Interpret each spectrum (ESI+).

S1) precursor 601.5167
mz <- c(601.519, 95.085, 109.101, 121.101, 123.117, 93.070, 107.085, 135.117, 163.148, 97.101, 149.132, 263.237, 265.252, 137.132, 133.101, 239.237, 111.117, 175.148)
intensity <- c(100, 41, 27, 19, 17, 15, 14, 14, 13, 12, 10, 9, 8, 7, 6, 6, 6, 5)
ion <- c("C39H69O4+ (precursor)", "C7H11+", "C8H13+", "C9H13+", "C9H15+", "C7H9+", "C8H11+", "C10H15+", "C12H19+", "C7H13+", "C11H17+", "C18H31O+", "C18H33O+", "C10H17+", "C10H13+", "C16H31O+", "C8H15+", "C13H19+")
What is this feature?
Likely formula C39H70O5 ([M+H-H2O]+, ion C39H69O4+). (p = 0.83). Elutes at 933 s.

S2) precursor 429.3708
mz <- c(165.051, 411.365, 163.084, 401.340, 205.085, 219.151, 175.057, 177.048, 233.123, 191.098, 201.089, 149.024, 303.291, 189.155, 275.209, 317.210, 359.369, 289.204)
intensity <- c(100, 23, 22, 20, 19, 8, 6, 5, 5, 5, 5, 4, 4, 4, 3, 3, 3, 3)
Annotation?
The ion is C29H49O2+. This scan alone may not settle the call. Some main peaks are unassigned, so the spectrum may be mixed. Elutes at 940 s.

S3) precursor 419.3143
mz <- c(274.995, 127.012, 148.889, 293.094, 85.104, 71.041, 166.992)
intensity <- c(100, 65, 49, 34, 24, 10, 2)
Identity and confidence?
Tentative composition C26H43O4+. This scan alone may not settle the call. Some main peaks are unassigned, so the spectrum may be mixed. Elutes at 944 s.

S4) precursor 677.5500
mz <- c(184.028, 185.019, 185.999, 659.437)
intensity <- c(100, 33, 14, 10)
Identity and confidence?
Reads as inorganic or metal-containing ion. This scan alone may not settle the call. (p = 0.71). Elutes at 946 s.

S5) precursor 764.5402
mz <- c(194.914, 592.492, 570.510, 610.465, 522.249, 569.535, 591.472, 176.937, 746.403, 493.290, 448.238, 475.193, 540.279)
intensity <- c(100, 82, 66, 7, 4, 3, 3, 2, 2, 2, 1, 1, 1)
ion <- c(NA, "C36H66NO5+ loss of C4H13O5P", "C34H68NO5+ loss of C6H11O5P", "C35H64NO7+ loss of C5H15O3P", NA, NA, NA, NA, NA, NA, NA, NA, NA)
Which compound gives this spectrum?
Tentative composition C40H79NO10P+. This scan alone may not settle the call. (p = 0.74). Elutes at 947 s.

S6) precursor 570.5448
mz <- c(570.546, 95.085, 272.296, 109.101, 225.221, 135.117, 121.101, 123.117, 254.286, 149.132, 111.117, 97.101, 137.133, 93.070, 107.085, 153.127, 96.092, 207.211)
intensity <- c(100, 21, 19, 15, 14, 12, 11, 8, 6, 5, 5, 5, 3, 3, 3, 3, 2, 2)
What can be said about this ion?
By mass alone: 149.132 C11H17+, 137.133 C10H17+, 135.117 C10H15+, 123.117 C9H15+, 121.101 C9H13+, 111.117 C8H15+, 109.101 C8H13+, 107.085 C8H11+, 97.101 C7H13+, 95.085 C7H11+, 93.070 C7H9+. Elutes at 949 s.

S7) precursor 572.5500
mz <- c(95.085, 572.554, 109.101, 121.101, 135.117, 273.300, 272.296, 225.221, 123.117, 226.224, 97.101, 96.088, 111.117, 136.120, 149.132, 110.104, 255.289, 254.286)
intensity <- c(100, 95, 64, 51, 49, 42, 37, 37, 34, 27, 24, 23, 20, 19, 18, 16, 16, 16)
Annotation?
By mass alone: 149.132 C11H17+, 135.117 C10H15+, 123.117 C9H15+, 121.101 C9H13+, 111.117 C8H15+, 109.101 C8H13+, 97.101 C7H13+, 95.085 C7H11+. Elutes at 950 s.

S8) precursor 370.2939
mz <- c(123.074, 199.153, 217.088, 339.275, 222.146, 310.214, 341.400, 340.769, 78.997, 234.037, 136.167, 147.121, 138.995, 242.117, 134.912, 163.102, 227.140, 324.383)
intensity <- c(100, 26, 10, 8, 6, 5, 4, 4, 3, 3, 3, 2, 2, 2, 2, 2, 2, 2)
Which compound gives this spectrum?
Tentative composition C21H40NO4+. This scan alone may not settle the call. Some main peaks are unassigned, so the spectrum may be mixed. Elutes at 955 s.

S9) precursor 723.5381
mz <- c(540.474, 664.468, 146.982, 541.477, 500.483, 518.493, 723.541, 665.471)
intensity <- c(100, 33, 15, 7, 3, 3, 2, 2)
ion <- c(NA, "C36H68NNaO6P+ loss of C3H9N", "C2H5NaO4P+", NA, NA, NA, "C39H77N2NaO6P+ (precursor)", NA)
What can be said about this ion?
A weak lead: SM 34:2;O2, C39H77N2O6P, [M+Na]+. (p = 0.54). Elutes at 957 s.

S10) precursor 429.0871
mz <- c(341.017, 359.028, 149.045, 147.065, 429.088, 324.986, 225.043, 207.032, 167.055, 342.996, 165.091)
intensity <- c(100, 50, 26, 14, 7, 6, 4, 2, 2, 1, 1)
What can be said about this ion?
Reads as siloxane background ion. (p = 0.95). Elutes at 959 s.

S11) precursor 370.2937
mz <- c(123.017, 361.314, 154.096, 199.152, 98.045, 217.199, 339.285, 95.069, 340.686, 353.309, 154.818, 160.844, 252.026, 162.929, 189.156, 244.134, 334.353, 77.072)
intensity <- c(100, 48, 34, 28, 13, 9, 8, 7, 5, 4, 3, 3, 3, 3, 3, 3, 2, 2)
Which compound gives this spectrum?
The ion is C21H40NO4+. This scan alone may not settle the call. Some main peaks are unassigned, so the spectrum may be mixed. Elutes at 980 s.

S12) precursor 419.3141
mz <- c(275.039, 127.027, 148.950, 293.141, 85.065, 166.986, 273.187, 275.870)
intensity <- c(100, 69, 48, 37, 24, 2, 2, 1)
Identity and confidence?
The ion is C26H43O4+. This scan alone may not settle the call. Some main peaks are unassigned, so the spectrum may be mixed. Elutes at 980 s.

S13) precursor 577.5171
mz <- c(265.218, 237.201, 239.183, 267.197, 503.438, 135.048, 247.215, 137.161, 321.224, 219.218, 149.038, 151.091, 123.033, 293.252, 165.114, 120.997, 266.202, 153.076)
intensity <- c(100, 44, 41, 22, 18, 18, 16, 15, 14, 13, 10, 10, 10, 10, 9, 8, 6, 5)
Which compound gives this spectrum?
The ion is C37H69O4+. This scan alone may not settle the call. Elutes at 995 s.

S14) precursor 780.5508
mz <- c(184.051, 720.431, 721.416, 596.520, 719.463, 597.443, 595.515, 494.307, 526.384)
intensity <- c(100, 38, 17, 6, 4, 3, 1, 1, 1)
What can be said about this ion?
Likely the lipid PC 36:5 (C44H78NO8P, [M+H]+). (p = 0.85). Elutes at 1002 s.

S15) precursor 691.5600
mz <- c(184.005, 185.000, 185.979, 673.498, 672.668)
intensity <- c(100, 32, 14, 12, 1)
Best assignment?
Reads as inorganic or metal-containing ion. This scan alone may not settle the call. (p = 0.74). Elutes at 1014 s.

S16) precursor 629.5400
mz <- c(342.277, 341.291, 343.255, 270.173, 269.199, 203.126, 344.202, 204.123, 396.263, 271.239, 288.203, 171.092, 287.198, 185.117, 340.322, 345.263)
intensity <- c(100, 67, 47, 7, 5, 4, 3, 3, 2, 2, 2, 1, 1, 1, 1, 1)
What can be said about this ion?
Tentative composition C41H71O4+. The selected precursor is its M+2 isotope peak. Elutes at 1015 s.

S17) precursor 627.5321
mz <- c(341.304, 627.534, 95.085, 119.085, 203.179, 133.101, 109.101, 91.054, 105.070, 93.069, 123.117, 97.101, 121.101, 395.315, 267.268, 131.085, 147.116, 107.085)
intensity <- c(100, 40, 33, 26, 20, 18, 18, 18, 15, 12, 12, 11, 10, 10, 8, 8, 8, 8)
ion <- c("C21H41O3+", "C41H71O4+ (precursor)", "C7H11+", "C9H11+", "C15H23+", "C10H13+", "C8H13+", "C7H7+", "C8H9+", "C7H9+", "C9H15+", "C7H13+", "C9H13+", "C24H43O4+", "C18H35O+", "C10H11+", "C11H15+", "C8H11+")
Identity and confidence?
Tentative composition C41H71O4+. Elutes at 1019 s.

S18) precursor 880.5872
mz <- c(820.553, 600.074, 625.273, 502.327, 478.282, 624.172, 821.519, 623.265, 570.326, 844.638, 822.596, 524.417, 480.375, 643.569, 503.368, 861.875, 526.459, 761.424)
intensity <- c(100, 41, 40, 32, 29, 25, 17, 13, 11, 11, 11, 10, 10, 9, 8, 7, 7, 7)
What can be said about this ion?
Tentative composition C45H87NO13P+. This scan alone may not settle the call. Elutes at 1025 s.

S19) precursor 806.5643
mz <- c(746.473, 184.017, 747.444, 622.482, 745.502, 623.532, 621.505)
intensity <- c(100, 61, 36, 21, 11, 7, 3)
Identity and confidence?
Tentative composition C46H81NO8P+. This scan alone may not settle the call. Some main peaks are unassigned, so the spectrum may be mixed. Elutes at 1041 s.

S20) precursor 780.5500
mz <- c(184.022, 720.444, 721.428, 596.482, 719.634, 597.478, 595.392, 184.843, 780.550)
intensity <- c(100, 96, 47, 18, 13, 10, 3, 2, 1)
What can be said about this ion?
Tentative composition C44H79NO8P+. Some main peaks are unassigned, so the spectrum may be mixed. Elutes at 1044 s.

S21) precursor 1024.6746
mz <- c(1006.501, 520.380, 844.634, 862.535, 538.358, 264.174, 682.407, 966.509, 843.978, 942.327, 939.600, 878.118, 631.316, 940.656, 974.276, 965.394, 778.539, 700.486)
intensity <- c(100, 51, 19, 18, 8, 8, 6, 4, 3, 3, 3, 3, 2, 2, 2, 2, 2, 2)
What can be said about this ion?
Tentative composition C52H98NO18+. This scan alone may not settle the call. Some main peaks are unassigned, so the spectrum may be mixed. Elutes at 1047 s.

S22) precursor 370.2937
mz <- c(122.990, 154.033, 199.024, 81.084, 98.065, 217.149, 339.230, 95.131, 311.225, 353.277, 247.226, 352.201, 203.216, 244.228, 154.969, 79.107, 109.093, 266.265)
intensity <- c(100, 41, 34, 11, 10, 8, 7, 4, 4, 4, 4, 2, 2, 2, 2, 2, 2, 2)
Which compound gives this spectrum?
Tentative composition C21H40NO4+. This scan alone may not settle the call. Some main peaks are unassigned, so the spectrum may be mixed. Elutes at 1047 s.

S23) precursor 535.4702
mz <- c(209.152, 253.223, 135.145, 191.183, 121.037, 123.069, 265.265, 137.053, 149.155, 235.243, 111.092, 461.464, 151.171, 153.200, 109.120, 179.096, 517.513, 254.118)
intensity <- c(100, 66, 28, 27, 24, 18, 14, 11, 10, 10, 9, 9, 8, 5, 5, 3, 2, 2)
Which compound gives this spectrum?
The ion is C34H63O4+. This scan alone may not settle the call. Elutes at 1061 s.

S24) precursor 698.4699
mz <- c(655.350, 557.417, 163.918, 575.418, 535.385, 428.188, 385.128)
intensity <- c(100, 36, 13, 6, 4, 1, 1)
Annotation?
The ion is C36H70NNaO8P+. This scan alone may not settle the call. Some main peaks are unassigned, so the spectrum may be mixed. Elutes at 1063 s.

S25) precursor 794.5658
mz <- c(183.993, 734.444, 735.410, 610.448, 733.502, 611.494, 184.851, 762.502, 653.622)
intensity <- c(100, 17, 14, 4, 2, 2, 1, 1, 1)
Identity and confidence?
Tentative composition C45H81NO8P+. This scan alone may not settle the call. (p = 0.64). Elutes at 1065 s.

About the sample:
Acquired on: LTQ Velos ETD
Run type: pooled QC
Method: LC-MS/MS lipidomics, positive mode
Study: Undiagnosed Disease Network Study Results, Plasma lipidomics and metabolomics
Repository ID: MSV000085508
